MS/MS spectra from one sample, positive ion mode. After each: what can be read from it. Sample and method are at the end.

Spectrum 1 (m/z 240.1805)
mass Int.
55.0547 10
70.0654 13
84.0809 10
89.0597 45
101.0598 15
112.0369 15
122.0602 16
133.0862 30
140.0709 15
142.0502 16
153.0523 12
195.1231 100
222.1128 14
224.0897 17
Tentatively 3,6,9,12-Tetraoxatetradecan-1-ol, CCOCCOCCOCCOCCO (C10H22O5, [M+NH4]+). A better scan would help confirm this. Estimated probability 0.55. It comes off at 0.6 min.
Assigned peaks: 55.0547 = C4H7+; 89.0597 = C4H9O2+; 101.0598 = C5H9O2+; 195.1231 = C8H19O5+ (C2H7N lost)
Chance of each structure for C10H22O5 [M+NH4]+: 3,6,9,12-Tetraoxatetradecan-1-ol, CCOCCOCCOCCOCCO 55%; other 45%

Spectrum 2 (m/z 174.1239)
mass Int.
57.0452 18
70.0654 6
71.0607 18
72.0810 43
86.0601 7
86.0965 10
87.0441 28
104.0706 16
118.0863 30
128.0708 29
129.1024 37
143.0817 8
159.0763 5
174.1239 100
Ion C7H16N3O2+, likely [M+H]+ of C7H15N3O2; structure open. Estimated probability 0.81. It comes off at 0.4 min.
Assigned peaks: 57.0452 = C2H5N2+; 70.0654 = C4H8N+; 71.0607 = C3H7N2+; 72.0810 = C4H10N+; 86.0601 = C4H8NO+ (C3H8N2O lost); 86.0965 = C5H12N+ (C2H4N2O2 lost); 87.0441 = C4H7O2+ (C3H9N3 lost); 104.0706 = C4H10NO2+ (C3H6N2 lost); 118.0863 = C5H12NO2+ (C2H4N2 lost); 128.0708 = C6H10NO2+ (CH6N2 lost); 129.1024 = C6H13N2O+ (CH3NO lost); 143.0817 = C6H11N2O2+ (CH5N lost); 174.1239 = C7H16N3O2+ precursor
Chance of each structure for C7H15N3O2 [M+H]+: CN=C(N)NC(C(=O)O)C(C)C (in silico) 5%; CN=C(NC)NCCCC(=O)O (in silico) 4%; NIO, CC(=N)NCCCC(N)C(=O)O 4%; other 87%

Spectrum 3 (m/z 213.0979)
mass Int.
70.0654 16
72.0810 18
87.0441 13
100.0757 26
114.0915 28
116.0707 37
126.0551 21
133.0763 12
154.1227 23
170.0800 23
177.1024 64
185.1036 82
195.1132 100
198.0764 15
Ion formula probably C8H13N4O3+. Estimated probability 0.67. It comes off at 0.5 min.
Assigned peaks: 70.0654 = C4H8N+; 72.0810 = C4H10N+; 87.0441 = C4H7O2+; 100.0757 = C5H10NO+; 114.0915 = C6H12NO+ (C2HN3O2 lost); 116.0707 = C5H10NO2+ (C3H3N3O lost); 126.0551 = C6H8NO2+ (C2H5N3O lost); 170.0800 = C6H10N4O2+•; 185.1036 = C7H13N4O2+ (CO lost)
Chance of each structure for C8H12N4O3 [M+H]+: CN(C=O)c1c(N)n(C)c(=O)n(C)c1=O 39%; other 61%

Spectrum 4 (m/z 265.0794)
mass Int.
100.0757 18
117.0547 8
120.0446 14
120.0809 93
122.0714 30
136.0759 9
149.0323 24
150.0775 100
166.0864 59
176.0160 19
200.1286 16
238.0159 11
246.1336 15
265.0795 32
Composition C10H14N2NaO5+; not identified further. Estimated probability 0.95. It comes off at 0.5 min.
Assigned peaks: 100.0757 = C5H10NO+; 117.0547 = C5H9O3+; 120.0446 = C7H6NO+; 120.0809 = C8H10N+; 136.0759 = C8H10NO+; 149.0323 = C5H6N2NaO2+; 166.0864 = C9H12NO2+ (CH2NNaO3 lost); 265.0795 = C10H14N2NaO5+ precursor

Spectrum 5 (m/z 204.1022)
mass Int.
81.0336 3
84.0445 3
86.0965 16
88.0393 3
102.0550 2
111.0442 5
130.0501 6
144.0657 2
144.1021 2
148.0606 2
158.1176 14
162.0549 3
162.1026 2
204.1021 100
Ion formula probably C12H14NO2+. A better scan would help confirm this. It comes off at 0.4 min.

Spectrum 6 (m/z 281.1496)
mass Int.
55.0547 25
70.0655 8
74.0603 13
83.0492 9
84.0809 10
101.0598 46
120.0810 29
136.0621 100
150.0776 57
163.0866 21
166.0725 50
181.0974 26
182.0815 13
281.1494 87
Composition C14H21N2O4+; not identified further. A better scan would help confirm this. It comes off at 0.5 min.

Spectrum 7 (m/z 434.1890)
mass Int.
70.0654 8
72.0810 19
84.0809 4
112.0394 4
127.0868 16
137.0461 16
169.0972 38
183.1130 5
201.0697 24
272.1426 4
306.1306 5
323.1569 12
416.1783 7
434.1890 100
Ion C17H32N5O4S2+, likely [M+H]+ of C17H31N5O4S2; structure open. Class: Carboxylic acids and derivatives. Estimated probability 0.86. It comes off at 0.4 min.
Assigned peaks: 70.0654 = C4H8N+; 72.0810 = C4H10N+; 84.0809 = C5H10N+; 112.0394 = C5H6NO2+; 127.0868 = C6H11N2O+; 169.0972 = C8H13N2O2+; 183.1130 = C9H15N2O2+; 272.1426 = C12H22N3O2S+; 306.1306 = C12H24N3O2S2+; 323.1569 = C12H27N4O2S2+; 416.1783 = C17H30N5O3S2+ (H2O lost); 434.1890 = C17H32N5O4S2+ precursor

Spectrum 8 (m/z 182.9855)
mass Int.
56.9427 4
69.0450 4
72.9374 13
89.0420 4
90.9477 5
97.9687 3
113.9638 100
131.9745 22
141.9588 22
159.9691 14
Likely inorganic or metal-containing ion. Estimated probability 0.80. It comes off at 0.7 min.

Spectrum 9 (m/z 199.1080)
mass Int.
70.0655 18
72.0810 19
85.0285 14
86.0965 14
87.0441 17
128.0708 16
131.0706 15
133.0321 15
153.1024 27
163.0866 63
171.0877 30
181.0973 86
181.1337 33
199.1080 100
Ion C9H15N2O3+, likely [M+H]+ of C9H14N2O3; structure open. Estimated probability 0.88. It comes off at 0.5 min.
Assigned peaks: 70.0655 = C4H8N+; 72.0810 = C4H10N+; 85.0285 = C4H5O2+; 86.0965 = C5H12N+; 87.0441 = C4H7O2+; 128.0708 = C6H10NO2+ (C3H5NO lost); 131.0706 = C6H11O3+ (C3H4N2 lost); 153.1024 = C8H13N2O+ (CH2O2 lost); 163.0866 = C9H11N2O+ (2 H2O lost); 181.0973 = C9H13N2O2+ (H2O lost); 199.1080 = C9H15N2O3+ precursor
Chance of each structure for C9H14N2O3 [M+H]+: 2-Methyl-3-(2',3',4'-trihydroxybutyl)pyrazine, Cc1nccnc1CC(O)C(O)CO 8%; 4-(6-methylpyrazin-2-yl)butane-1,2,3-triol, Cc1cncc(CC(O)C(O)CO)n1 4%; other 88%

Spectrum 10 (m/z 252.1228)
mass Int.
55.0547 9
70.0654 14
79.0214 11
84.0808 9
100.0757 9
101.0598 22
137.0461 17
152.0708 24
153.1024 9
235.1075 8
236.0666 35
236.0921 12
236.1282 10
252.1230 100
Ion formula probably C13H18NO4+. Estimated probability 0.81. It comes off at 0.5 min.
Assigned peaks: 55.0547 = C4H7+; 70.0654 = C4H8N+; 84.0808 = C5H10N+; 100.0757 = C5H10NO+; 101.0598 = C5H9O2+; 152.0708 = C8H10NO2+; 236.0921 = C12H14NO4+ (CH4 lost); 252.1230 = C13H18NO4+ precursor

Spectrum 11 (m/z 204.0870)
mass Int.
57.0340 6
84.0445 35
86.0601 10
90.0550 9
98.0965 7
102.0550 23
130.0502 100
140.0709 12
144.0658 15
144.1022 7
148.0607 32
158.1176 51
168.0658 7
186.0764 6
[M+H]+ of C8H13NO5; a weak lead is 2-(propanoylamino)pentanedioic acid, CCC(=O)NC(CCC(=O)O)C(=O)O or something close to it. Estimated probability 0.59. It comes off at 0.5 min.
Assigned peaks: 57.0340 = C3H5O+; 84.0445 = C4H6NO+; 86.0601 = C4H8NO+; 90.0550 = C3H8NO2+; 98.0965 = C6H12N+; 102.0550 = C4H8NO2+; 130.0502 = C5H8NO3+ (C3H6O2 lost); 140.0709 = C7H10NO2+ (CH2O2 + H2O lost); 144.0658 = C6H10NO3+ (C2H4O2 lost); 148.0607 = C5H10NO4+ (C3H4O lost); 168.0658 = C8H10NO3+ (2 H2O lost); 186.0764 = C8H12NO4+ (H2O lost)
Chance of each structure for C8H13NO5 [M+H]+: 2-(propanoylamino)pentanedioic acid, CCC(=O)NC(CCC(=O)O)C(=O)O 42%; other 58%

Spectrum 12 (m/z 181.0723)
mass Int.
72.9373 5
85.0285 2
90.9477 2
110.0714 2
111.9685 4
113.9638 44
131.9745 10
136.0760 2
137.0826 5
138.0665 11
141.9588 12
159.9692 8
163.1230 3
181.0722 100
Composition C7H9N4O2+; not identified further. It comes off at 0.6 min.

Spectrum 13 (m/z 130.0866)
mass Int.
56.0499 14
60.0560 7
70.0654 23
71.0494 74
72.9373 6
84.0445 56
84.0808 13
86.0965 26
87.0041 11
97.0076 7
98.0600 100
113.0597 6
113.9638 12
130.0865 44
Ion C6H12NO2+, likely [M+H]+ of C6H11NO2; structure open. Estimated probability 0.74. It comes off at 0.6 min.
Assigned peaks: 56.0499 = C3H6N+ (C3H6O2 lost); 70.0654 = C4H8N+ (C2H4O2 lost); 71.0494 = C4H7O+ (C2H5NO lost); 84.0445 = C4H6NO+ (C2H6O lost); 84.0808 = C5H10N+ (CH2O2 lost); 86.0965 = C5H12N+ (CO2 lost); 98.0600 = C5H8NO+ (CH4O lost); 113.0597 = C6H9O2+ (NH3 lost); 130.0865 = C6H12NO2+ precursor

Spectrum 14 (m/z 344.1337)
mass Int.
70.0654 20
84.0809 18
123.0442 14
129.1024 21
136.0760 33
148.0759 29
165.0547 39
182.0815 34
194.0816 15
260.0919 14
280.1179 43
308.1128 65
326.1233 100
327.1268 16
[M+H]+ of C15H21NO8; probably N-Fructosyl tyrosine, O=C(O)C(Cc1ccc(O)cc1)NCC1(O)OC(CO)C(O)C1O or a near isomer. Estimated probability 0.80. It comes off at 0.4 min.
Assigned peaks: 70.0654 = C4H8N+; 84.0809 = C5H10N+; 123.0442 = C7H7O2+; 136.0760 = C8H10NO+; 148.0759 = C9H10NO+; 165.0547 = C9H9O3+; 182.0815 = C9H12NO3+; 194.0816 = C10H12NO3+; 260.0919 = C14H14NO4+ (CH8O4 lost); 280.1179 = C14H18NO5+ (CH2O2 + H2O lost); 308.1128 = C15H18NO6+ (2 H2O lost); 326.1233 = C15H20NO7+ (H2O lost)
Chance of each structure for C15H21NO8 [M+H]+: N-(1-deoxy-fructopyranos-1-yl)-tyrosine betaine, O=C(O)C(Cc1ccc(O)cc1)NCC1(O)OCC(O)C(O)C1O 18%; N-Fructosyl tyrosine, O=C(O)C(Cc1ccc(O)cc1)NCC1(O)OC(CO)C(O)C1O 17%; O=C(O)C(Cc1ccc(O)cc1)NCC(=O)C(O)C(O)C(O)CO 3%; other 62%

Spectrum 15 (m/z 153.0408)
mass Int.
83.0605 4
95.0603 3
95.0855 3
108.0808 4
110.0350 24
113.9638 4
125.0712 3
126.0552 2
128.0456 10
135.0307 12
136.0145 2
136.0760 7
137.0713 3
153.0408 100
Tentatively Oxypurinol, O=c1nc2[nH][nH]cc-2c(=O)[nH]1 (C5H4N4O2, [M+H]+). It comes off at 0.4 min.

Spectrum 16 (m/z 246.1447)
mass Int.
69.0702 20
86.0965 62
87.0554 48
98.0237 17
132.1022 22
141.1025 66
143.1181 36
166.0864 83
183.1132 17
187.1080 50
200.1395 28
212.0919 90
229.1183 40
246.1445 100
Ion C10H20N3O4+, likely [M+H]+ of C10H19N3O4; structure open. Class: Carboxylic acids and derivatives. Estimated probability 0.96. It comes off at 0.5 min.
Assigned peaks: 69.0702 = C5H9+; 86.0965 = C5H12N+; 87.0554 = C3H7N2O+; 98.0237 = C4H4NO2+; 132.1022 = C6H14NO2+; 141.1025 = C7H13N2O+; 143.1181 = C7H15N2O+; 166.0864 = C9H12NO2+ (CH8N2O2 lost); 183.1132 = C9H15N2O2+ (CH5NO2 lost); 187.1080 = C8H15N2O3+ (C2H5NO lost); 200.1395 = C9H18N3O2+ (CH2O2 lost); 229.1183 = C10H17N2O4+ (NH3 lost); 246.1445 = C10H20N3O4+ precursor
Chance of each structure for C10H19N3O4 [M+H]+: Asparaginyl-Isoleucine, CCC(C)C(NC(=O)C(N)CC(N)=O)C(=O)O 18%; Asn-Leu, CC(C)CC(NC(=O)C(N)CC(N)=O)C(=O)O 4%; other 78%

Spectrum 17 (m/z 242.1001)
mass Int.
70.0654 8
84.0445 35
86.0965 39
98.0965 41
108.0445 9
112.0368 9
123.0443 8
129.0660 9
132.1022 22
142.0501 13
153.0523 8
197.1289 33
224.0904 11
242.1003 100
Ion C9H17NNaO5+, likely [M+Na]+ of C9H17NO5; structure open. Estimated probability 0.73. It comes off at 0.7 min.
Assigned peaks: 70.0654 = C4H8N+; 84.0445 = C4H6NO+; 86.0965 = C5H12N+; 98.0965 = C6H12N+; 108.0445 = C6H6NO+; 112.0368 = C3H7NNaO2+; 123.0443 = C7H7O2+; 132.1022 = C6H14NO2+; 142.0501 = C6H8NO3+; 153.0523 = C6H10NaO3+ (C3H7NO2 lost); 224.0904 = C9H15NNaO4+ (H2O lost); 242.1003 = C9H17NNaO5+ precursor
Chance of each structure for C9H17NO5 [M+Na]+: pantothenic acid, CC(C)(CO)C(O)C(=O)NCCC(=O)O 28%; other 72%

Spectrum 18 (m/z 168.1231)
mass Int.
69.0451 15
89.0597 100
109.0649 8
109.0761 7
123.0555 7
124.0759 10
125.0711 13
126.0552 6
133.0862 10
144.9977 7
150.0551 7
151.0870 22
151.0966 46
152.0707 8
Tentatively Triethylene glycol, OCCOCCOCCO (C6H14O4, [M+NH4]+). Estimated probability 0.69. It comes off at 0.4 min.
Assigned peaks: 89.0597 = C4H9O2+ (C2H9NO2 lost); 133.0862 = C6H13O3+ (H2O + NH3 lost); 151.0966 = C6H15O4+ (NH3 lost)
Chance of each structure for C6H14O4 [M+NH4]+: Triethylene glycol, OCCOCCOCCO 69%; other 31%

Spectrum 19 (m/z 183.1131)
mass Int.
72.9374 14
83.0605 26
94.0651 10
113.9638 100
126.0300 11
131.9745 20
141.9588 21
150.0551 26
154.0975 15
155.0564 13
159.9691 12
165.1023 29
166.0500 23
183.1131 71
Ion formula probably C9H15N2O2+. Another ion of the same compound would help confirm this. Much of the strong signal is not assigned to this ion. It comes off at 0.4 min.

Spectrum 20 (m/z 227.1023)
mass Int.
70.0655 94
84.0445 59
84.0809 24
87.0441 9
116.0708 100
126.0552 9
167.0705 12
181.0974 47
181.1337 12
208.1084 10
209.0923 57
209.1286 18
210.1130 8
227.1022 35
[M+H]+ of C10H14N2O4; probably Cyclo(Pro-Glu), O=C(O)CCC1NC(=O)C2CCCN2C1=O or a near isomer. Estimated probability 0.71. It comes off at 0.6 min.
Assigned peaks: 70.0655 = C4H8N+; 84.0445 = C4H6NO+; 84.0809 = C5H10N+; 87.0441 = C4H7O2+; 116.0708 = C5H10NO2+; 126.0552 = C6H8NO2+; 167.0705 = C9H11O3+ (CH4N2O lost); 181.0974 = C9H13N2O2+ (CH2O2 lost); 209.0923 = C10H13N2O3+ (H2O lost); 227.1022 = C10H15N2O4+ precursor
Chance of each structure for C10H14N2O4 [M+H]+: Cyclo(Pro-Glu), O=C(O)CCC1NC(=O)C2CCCN2C1=O 71%; other 29%

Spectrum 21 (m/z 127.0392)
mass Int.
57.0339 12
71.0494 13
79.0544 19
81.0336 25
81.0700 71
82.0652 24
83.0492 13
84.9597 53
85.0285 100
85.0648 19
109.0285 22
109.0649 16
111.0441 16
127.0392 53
Ion formula probably C6H7O3+. It comes off at 0.6 min.

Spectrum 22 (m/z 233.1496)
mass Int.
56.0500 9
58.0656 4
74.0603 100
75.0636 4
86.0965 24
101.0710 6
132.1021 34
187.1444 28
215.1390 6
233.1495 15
Ion C10H21N2O4+, likely [M+H]+ of C10H20N2O4; structure open. Class: Carboxylic acids and derivatives. Estimated probability 0.99. It comes off at 0.5 min.
Assigned peaks: 56.0500 = C3H6N+; 58.0656 = C3H8N+; 74.0603 = C3H8NO+; 86.0965 = C5H12N+; 101.0710 = C4H9N2O+; 132.1021 = C6H14NO2+; 187.1444 = C9H19N2O2+ (CH2O2 lost); 215.1390 = C10H19N2O3+ (H2O lost); 233.1495 = C10H21N2O4+ precursor
Chance of each structure for C10H20N2O4 [M+H]+: Threonylleucine, CC(C)CC(NC(=O)C(N)C(C)O)C(=O)O 30%; Thr-Ile, CCC(C)C(NC(=O)C(N)C(C)O)C(=O)O 10%; other 60%

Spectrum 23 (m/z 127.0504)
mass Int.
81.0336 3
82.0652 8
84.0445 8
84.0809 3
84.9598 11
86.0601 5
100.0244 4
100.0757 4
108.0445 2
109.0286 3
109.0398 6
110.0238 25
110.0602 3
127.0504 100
Tentatively Thymine, Cc1cnc(O)nc1O (C5H6N2O2, [M+H]+). It comes off at 0.4 min.

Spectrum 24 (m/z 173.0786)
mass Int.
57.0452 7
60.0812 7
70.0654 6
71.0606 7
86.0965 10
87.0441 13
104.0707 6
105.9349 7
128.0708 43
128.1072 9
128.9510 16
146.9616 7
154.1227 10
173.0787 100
Likely inorganic or metal-containing ion. A better scan would help confirm this. Estimated probability 0.78. It comes off at 0.4 min.

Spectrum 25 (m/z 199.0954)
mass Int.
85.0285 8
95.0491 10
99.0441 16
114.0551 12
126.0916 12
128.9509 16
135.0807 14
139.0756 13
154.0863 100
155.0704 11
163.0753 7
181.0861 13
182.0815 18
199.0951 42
Precursor loses H2O to 181.0861. Low-mass fragments fit 155.0704 C8H11O3+, 154.0863 C8H12NO2+, 139.0756 C8H11O2+, 135.0807 C9H11O+, 126.0916 C7H12NO+, 99.0441 C5H7O2+, 95.0491 C6H7O+, 85.0285 C4H5O2+. No confident formula. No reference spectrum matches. It comes off at 0.7 min.

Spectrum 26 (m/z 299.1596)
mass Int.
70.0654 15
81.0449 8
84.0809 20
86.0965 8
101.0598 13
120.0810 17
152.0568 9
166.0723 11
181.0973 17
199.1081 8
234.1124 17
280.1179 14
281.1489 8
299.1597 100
Ion formula probably C14H23N2O5+. Another ion of the same compound would help confirm this. Estimated probability 0.71. It comes off at 0.5 min.
Assigned peaks: 70.0654 = C4H8N+; 81.0449 = C4H5N2+; 84.0809 = C5H10N+; 86.0965 = C5H12N+; 101.0598 = C5H9O2+; 120.0810 = C8H10N+; 181.0973 = C9H13N2O2+; 199.1081 = C9H15N2O3+; 234.1124 = C13H16NO3+ (CH7NO2 lost); 281.1489 = C14H21N2O4+ (H2O lost); 299.1597 = C14H23N2O5+ precursor

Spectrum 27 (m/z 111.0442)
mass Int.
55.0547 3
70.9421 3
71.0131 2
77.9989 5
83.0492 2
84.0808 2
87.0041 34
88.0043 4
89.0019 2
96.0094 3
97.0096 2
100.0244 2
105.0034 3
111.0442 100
Composition C6H7O2+; not identified further. Possibly formed in the source. It comes off at 0.6 min.

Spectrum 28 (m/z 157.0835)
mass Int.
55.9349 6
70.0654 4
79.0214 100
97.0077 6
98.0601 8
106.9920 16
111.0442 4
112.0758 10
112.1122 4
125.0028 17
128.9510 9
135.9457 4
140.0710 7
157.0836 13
Ion formula probably C6H14NaO3+. A better scan would help confirm this. Much of the strong signal is not assigned to this ion. It comes off at 0.6 min.

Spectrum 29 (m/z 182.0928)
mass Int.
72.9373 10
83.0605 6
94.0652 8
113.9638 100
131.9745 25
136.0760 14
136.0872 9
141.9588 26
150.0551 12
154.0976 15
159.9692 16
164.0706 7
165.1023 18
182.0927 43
Ion formula probably C8H12N3O2+. Another ion of the same compound would help confirm this. Much of the strong signal is not assigned to this ion. It comes off at 0.5 min.

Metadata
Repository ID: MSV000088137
